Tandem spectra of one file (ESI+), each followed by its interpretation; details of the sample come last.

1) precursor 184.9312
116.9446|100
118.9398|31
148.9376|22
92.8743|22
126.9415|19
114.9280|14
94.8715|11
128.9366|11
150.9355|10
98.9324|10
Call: Likely inorganic or metal-containing ion. Confidence 0.80. RT 9.4 min.

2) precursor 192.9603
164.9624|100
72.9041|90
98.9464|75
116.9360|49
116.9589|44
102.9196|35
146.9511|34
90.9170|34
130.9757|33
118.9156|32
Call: Likely inorganic or metal-containing ion. Confidence 0.80. RT 9.5 min.

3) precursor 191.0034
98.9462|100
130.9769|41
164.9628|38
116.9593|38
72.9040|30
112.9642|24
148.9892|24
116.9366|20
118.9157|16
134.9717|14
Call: Likely inorganic or metal-containing ion. Confidence 0.80. RT 9.5 min.

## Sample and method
MS platform: impact HD
Run type: pooled QC
Project: Human Skin Microbiome Isolates
